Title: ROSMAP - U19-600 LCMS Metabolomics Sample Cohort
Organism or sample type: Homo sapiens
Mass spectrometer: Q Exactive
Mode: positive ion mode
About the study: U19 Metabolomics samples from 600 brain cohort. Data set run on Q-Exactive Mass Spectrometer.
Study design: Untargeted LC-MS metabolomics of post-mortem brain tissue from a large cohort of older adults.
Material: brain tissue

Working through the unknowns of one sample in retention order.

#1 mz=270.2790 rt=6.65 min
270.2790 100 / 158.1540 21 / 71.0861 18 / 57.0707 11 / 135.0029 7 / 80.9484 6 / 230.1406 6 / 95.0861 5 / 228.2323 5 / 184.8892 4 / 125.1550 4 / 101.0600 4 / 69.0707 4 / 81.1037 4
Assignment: C17H36NO+; most likely C17H35NO as [M+H]+. No structure assigned.
Peaks:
- 57.0707 = C4H9+
- 69.0707 = C5H9+
- 71.0861 = C5H11+ loss of C12H25NO
- 95.0861 = C7H11+ loss of C10H25NO
- 158.1540 = C9H20NO+ loss of C8H16
- 228.2323 = C14H30NO+ loss of C3H6
- 270.2790 = C17H36NO+ precursor

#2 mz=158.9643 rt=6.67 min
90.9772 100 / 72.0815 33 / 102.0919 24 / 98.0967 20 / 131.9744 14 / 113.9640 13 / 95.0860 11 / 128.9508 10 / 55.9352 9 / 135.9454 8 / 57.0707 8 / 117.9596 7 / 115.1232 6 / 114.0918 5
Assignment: Reads as inorganic or metal-containing ion. This scan alone may not settle the call.

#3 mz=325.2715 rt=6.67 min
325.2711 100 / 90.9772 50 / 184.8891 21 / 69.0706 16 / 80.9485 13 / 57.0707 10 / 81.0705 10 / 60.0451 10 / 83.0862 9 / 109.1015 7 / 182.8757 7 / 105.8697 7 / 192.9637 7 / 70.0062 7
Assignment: Tentative composition C18H38NaO3+. Another ion of the same compound would help confirm this.

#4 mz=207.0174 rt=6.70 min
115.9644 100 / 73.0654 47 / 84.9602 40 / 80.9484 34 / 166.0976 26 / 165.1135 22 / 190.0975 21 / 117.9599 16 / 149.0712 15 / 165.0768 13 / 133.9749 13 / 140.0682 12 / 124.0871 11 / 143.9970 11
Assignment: Reads as inorganic or metal-containing ion.

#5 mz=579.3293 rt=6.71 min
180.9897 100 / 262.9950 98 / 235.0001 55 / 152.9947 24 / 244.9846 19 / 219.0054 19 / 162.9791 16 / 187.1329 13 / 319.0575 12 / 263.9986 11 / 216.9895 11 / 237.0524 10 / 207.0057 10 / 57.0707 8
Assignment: C28H52O10P+; most likely C28H51O10P as [M+H]+. No structure assigned.
Peaks:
- 57.0707 = C4H9+
- 152.9947 = C3H6O5P+
- 162.9791 = C4H4O5P+
- 180.9897 = C4H6O6P+
- 187.1329 = C10H19O3+
- 207.0057 = C6H8O6P+
- 216.9895 = C7H6O6P+
- 219.0054 = C7H8O6P+
- 235.0001 = C7H8O7P+
- 237.0524 = C8H14O6P+
- 244.9846 = C8H6O7P+
- 262.9950 = C8H8O8P+
Ranked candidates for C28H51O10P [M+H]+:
- CCCCOC(=O)CC(C(=O)OCCCC)P(=O)(OCCCC)C(CC(=O)OCCCC)C(=O)OCCCC (in silico) (18%)
- none of these (82%)

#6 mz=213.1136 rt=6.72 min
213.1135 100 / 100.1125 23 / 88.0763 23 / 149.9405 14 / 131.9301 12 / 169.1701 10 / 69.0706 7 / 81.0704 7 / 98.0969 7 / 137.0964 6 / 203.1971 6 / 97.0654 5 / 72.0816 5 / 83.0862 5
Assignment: Tentative composition C12H13N4+. Another ion of the same compound would help confirm this.

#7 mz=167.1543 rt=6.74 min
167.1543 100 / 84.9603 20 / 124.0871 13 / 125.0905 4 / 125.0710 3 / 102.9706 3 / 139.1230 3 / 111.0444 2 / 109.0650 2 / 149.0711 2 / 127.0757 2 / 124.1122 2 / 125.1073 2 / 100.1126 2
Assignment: Reads as inorganic or metal-containing ion. This scan alone may not settle the call.

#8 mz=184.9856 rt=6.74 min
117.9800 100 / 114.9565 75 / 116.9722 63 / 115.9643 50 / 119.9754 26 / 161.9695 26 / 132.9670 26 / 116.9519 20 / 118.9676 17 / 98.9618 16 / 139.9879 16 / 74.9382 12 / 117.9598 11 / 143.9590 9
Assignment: Reads as inorganic or metal-containing ion. This scan alone may not settle the call.
